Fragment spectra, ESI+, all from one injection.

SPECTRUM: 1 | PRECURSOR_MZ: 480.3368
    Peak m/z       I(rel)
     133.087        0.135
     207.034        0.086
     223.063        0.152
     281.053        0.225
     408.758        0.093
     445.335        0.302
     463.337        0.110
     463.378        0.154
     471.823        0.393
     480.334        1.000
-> No formula scored well. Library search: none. Retention 1.2 min.

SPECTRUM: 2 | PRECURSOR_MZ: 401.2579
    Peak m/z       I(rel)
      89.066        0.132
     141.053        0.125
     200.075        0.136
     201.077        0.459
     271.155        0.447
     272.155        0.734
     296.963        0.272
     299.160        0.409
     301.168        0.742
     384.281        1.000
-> Ion formula probably C18H40O7P+. What was isolated is the M+2 isotope of that ion. Retention 1.2 min.

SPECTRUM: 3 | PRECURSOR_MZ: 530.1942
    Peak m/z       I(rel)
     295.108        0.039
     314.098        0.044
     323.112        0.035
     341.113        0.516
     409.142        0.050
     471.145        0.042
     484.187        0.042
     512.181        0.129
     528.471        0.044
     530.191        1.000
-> Formula candidates: C29H28N3O7+ 0.15; C26H29FN3O8+ 0.09. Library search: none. Retention 0.6 min.

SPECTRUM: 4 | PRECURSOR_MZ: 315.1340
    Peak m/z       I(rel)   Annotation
     150.975        0.202
     227.119        0.559 C14H15N2O+ (C3H4O3 lost)
     232.994        0.255
     240.093        0.154
     254.974        0.193
     255.111        0.328
     269.128        0.317 C16H17N2O2+ (CH2O2 lost)
     287.139        0.388 C16H19N2O3+ (CO lost)
     297.123        0.410 C17H17N2O3+ (H2O lost)
     315.134        1.000 C17H19N2O4+ precursor
-> Tentatively C=CC1=C(C)C(=O)NC1=Cc1[nH]c(C=O)c(CCC(=O)O)c1C or a related isomer (C17H18N2O4, [M+H]+). Likely class: Tetrapyrroles and derivatives. (p = 0.51). Retention 0.4 min.
Chance of each structure for C17H18N2O4 [M+H]+: 0.41 C=CC1=C(C)C(=O)NC1=Cc1[nH]c(C=O)c(CCC(=O)O)c1C; 0.23 C=CC1=C(C)C(=Cc2[nH]c(C=O)c(CCC(=O)O)c2C)NC1=O; 0.36 other

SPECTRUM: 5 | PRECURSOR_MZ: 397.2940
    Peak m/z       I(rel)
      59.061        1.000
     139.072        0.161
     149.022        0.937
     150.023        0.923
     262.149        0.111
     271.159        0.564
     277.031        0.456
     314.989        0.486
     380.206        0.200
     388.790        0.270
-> Low-mass fragments fit 59.061 C2H7N2+. No formula scored well. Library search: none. Retention 1.6 min.

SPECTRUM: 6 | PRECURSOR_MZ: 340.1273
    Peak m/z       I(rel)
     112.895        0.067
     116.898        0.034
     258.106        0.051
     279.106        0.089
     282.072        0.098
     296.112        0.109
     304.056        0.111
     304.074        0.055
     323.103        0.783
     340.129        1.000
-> Mass differences fit NH3 to 323.103. Formula candidates: C17H21F2NO2P+ 0.20. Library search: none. Retention 0.4 min.

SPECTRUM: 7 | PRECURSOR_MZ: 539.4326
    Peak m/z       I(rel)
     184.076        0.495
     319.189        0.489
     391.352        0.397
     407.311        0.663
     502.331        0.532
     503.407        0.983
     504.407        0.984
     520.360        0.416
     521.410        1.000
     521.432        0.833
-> No formula scored well. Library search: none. Retention 1.4 min.

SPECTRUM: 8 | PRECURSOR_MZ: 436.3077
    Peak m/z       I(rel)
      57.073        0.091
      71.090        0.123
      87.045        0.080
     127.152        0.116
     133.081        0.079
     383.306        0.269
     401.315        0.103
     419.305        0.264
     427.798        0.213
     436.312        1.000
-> Low-mass fragments fit 87.045 C4H7O2+. No formula scored well. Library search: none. Retention 1.3 min.

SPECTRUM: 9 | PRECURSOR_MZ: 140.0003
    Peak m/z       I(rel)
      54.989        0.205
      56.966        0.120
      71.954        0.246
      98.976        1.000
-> Reads as inorganic or metal-containing ion. (p = 0.80). Retention 1.1 min.

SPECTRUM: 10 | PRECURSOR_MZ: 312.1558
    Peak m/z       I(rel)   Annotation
     112.077        0.117 C6H10NO+ (*C(=O)N1CCCCC1)
     118.087        0.094  C5H12NO2+
     141.070        0.453     C11H9+
     169.065        0.542    C12H9O+
     197.060        0.166   C13H9O2+
     199.076        0.169 C13H11O2+ (*C=CC=CC=Cc1ccc2c(c1)OCO2)
     227.071        0.708 C14H11O3+ (*C(=O)C=CC=CC=Cc1ccc2c(c1)OCO2)
     277.215        0.114
     295.226        0.147
     312.160        1.000 C19H22NO3+ precursor
-> Likely Piperettine, O=C(C=CC=CC=Cc1ccc2c(c1)OCO2)N1CCCCC1 (C19H21NO3, [M+H]+). Likely class: Benzodioxoles. (p = 0.71). Retention 0.8 min.
Chance of each structure for C19H21NO3 [M+H]+: 0.71 Piperettine, O=C(C=CC=CC=Cc1ccc2c(c1)OCO2)N1CCCCC1; 0.29 other

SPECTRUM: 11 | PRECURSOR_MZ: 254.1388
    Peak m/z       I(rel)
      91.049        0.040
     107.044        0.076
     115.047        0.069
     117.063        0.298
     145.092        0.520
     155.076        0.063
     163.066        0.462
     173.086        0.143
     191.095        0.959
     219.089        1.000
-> Ion formula C13H20NO4+; adduct and structure open. A better scan would help confirm this. Retention 0.4 min.

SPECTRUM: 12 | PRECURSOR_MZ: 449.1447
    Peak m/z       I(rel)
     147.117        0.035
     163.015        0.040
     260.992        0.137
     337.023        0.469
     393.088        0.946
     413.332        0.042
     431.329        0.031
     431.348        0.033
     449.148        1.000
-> Formula candidates: C21H26N2O7P+ 0.09. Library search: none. Retention 0.9 min.

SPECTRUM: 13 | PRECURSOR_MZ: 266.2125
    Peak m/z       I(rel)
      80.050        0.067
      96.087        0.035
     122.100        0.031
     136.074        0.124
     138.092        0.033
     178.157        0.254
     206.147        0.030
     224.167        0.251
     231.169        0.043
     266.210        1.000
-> Mass differences fit C3H6 to 224.167. Low-mass fragments fit 80.050 C5H6N+. No formula scored well. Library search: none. Retention 0.9 min.

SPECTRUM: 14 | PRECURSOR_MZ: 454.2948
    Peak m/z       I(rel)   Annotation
     149.022        0.049
     282.279        0.081  C18H36NO+
     313.273        0.767  C19H37O3+
     353.194        0.023
     393.239        0.068 C19H38O6P+ (C2H7NO lost)
     419.354        0.035
     436.284        0.218 C21H43NO6P+ (H2O lost)
     436.322        0.028
     437.357        0.022
     454.291        1.000 C21H45NO7P+ precursor
-> A weak lead: LPE 16:0, C21H44NO7P, [M+H]+. (p = 0.60). Retention 1.8 min.

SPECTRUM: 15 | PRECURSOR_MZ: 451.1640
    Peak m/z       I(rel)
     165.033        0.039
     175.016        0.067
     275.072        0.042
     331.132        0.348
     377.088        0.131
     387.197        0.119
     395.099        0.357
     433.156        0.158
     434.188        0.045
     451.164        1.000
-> Mass differences fit H2O to 433.156. Formula candidates: C21H28N2O7P+ 0.10. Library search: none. Retention 1.0 min.

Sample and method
Organism or sample type: Homo sapiens
This injection: material: blood plasma; treatment: electroconvulsive therapy; clinical group: treatment-resistant depression; method: QTOF positive mode; time: baseline before first ECT
Study: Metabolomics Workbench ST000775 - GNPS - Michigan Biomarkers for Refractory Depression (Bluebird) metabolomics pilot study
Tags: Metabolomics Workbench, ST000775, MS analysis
